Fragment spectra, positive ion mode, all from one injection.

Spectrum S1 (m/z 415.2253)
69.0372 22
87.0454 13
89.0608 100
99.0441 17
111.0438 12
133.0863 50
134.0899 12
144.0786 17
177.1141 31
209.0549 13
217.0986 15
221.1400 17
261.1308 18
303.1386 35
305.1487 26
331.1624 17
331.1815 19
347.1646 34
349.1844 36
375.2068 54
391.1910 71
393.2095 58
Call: Precursor loses C5H8 to 347.1646. By mass alone: 89.0608 C4H9O2+, 87.0454 C4H7O2+. No confident formula. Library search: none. tR 165 s.

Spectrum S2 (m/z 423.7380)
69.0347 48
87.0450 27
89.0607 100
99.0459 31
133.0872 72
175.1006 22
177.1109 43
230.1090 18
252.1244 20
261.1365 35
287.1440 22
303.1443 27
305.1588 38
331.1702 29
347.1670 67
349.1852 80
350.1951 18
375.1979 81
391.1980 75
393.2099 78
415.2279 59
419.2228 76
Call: By mass alone: 99.0459 C5H7O2+, 89.0607 C4H9O2+, 87.0450 C4H7O2+, 69.0347 C4H5O+. No confident formula. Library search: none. tR 165 s.

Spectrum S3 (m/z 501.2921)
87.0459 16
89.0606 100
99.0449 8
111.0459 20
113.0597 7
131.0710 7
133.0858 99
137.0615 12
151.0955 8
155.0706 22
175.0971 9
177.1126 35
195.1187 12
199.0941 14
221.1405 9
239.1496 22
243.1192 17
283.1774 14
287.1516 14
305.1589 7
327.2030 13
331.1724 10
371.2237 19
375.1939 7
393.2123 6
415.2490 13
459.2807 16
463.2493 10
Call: By mass alone: 111.0459 C6H7O2+, 89.0606 C4H9O2+. No confident formula. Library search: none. tR 166 s.

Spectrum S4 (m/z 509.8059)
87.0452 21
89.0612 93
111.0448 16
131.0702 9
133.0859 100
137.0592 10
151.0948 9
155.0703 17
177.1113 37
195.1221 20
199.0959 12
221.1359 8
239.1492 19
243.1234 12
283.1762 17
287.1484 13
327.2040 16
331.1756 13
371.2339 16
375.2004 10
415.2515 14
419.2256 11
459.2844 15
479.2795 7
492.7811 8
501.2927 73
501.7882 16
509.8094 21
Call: By mass alone: 89.0612 C4H9O2+, 87.0452 C4H7O2+. No confident formula. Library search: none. tR 166 s.

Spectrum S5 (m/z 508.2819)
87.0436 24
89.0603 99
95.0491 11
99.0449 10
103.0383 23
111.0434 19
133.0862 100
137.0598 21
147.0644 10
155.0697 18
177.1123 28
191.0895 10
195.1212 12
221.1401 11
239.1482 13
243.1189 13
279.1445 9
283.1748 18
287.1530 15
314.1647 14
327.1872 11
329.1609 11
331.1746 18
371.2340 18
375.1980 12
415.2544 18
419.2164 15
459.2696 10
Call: By mass alone: 103.0383 C4H7O3+, 89.0603 C4H9O2+, 87.0436 C4H7O2+. No confident formula. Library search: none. tR 167 s.

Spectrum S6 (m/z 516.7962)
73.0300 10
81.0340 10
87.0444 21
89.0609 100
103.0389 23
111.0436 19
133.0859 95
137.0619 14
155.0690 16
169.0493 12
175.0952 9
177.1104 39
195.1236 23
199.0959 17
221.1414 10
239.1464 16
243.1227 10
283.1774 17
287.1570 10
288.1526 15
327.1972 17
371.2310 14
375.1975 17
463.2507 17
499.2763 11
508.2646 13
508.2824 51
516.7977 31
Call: By mass alone: 103.0389 C4H7O3+, 89.0609 C4H9O2+, 87.0444 C4H7O2+, 73.0300 C3H5O2+. No confident formula. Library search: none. tR 167 s.

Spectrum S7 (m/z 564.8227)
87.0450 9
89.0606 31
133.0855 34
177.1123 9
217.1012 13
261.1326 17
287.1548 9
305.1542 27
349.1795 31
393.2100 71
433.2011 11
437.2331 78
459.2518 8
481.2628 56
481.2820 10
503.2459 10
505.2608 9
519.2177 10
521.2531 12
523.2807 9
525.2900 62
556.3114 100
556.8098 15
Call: By mass alone: 89.0606 C4H9O2+, 87.0450 C4H7O2+. No confident formula. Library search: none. tR 168 s.

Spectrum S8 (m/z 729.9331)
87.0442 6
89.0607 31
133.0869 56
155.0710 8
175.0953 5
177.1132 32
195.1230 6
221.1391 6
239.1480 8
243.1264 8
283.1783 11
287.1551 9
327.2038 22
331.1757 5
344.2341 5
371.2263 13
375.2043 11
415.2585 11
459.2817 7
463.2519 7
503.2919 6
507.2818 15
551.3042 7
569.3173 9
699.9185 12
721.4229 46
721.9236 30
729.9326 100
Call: By mass alone: 89.0607 C4H9O2+, 87.0442 C4H7O2+. No confident formula. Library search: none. tR 168 s.

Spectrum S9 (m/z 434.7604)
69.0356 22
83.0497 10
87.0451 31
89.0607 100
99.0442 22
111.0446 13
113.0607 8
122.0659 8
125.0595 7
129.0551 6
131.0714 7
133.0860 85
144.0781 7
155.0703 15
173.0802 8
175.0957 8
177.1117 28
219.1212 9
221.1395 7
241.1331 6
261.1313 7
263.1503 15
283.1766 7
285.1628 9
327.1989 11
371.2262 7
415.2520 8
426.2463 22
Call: By mass alone: 89.0607 C4H9O2+, 87.0451 C4H7O2+. No confident formula. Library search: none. tR 168 s.

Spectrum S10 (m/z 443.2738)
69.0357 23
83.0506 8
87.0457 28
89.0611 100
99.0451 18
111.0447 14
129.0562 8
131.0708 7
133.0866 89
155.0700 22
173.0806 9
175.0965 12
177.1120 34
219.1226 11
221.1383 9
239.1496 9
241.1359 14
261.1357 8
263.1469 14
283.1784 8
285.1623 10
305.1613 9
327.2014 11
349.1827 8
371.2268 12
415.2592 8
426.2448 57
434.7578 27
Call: By mass alone: 89.0611 C4H9O2+, 87.0457 C4H7O2+, 83.0506 C5H7O+. No confident formula. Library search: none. tR 169 s.

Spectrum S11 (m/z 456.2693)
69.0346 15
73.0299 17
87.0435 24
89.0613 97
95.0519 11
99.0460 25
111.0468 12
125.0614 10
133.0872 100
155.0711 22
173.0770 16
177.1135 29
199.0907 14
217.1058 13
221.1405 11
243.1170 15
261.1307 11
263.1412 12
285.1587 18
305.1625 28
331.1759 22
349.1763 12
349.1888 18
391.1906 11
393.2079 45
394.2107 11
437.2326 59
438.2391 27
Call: By mass alone: 125.0614 C7H9O2+, 89.0613 C4H9O2+, 87.0435 C4H7O2+, 73.0299 C3H5O2+, 69.0346 C4H5O+. No confident formula. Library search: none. tR 169 s.

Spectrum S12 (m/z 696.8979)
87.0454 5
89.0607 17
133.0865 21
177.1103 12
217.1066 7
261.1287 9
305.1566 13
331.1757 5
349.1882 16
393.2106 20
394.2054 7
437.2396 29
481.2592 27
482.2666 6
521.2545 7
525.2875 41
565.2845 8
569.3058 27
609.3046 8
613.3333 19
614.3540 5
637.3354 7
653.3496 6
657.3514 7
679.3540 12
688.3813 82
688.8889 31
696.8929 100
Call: By mass alone: 89.0607 C4H9O2+, 87.0454 C4H7O2+. No confident formula. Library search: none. tR 170 s.

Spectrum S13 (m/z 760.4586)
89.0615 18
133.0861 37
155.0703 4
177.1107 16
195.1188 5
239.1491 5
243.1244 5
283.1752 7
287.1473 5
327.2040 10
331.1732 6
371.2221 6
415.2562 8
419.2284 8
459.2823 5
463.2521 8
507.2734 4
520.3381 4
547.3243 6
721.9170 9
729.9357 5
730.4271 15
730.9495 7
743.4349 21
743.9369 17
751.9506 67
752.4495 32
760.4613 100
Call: Precursor loses NH3 to 743.4349. By mass alone: 89.0615 C4H9O2+. No confident formula. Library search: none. tR 170 s.

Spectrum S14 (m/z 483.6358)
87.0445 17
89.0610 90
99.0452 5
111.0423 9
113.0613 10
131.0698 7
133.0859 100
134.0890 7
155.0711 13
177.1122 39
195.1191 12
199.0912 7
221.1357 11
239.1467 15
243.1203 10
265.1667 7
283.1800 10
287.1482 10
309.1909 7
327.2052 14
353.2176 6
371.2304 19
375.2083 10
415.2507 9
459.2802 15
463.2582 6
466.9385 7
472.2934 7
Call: By mass alone: 113.0613 C6H9O2+, 89.0610 C4H9O2+, 87.0445 C4H7O2+. No confident formula. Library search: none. tR 171 s.

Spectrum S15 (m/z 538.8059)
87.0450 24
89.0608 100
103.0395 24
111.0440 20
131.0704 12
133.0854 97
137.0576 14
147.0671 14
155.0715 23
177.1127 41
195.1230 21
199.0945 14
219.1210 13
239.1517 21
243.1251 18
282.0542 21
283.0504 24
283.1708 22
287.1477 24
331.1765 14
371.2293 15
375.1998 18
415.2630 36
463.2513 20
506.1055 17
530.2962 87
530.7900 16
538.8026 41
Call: By mass alone: 103.0395 C4H7O3+, 89.0608 C4H9O2+, 87.0450 C4H7O2+. No confident formula. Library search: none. tR 171 s.

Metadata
Sample origin: Homo sapiens
Mass spectrometer: Q-Tof Premier
Study design: Serum metabolomics of human samples analysed by LC-MS on a Q-Tof Premier.
Run details: material: serum; method: Q-Tof Premier
Project: serum metabolomics
Keywords: serum, metabolomics
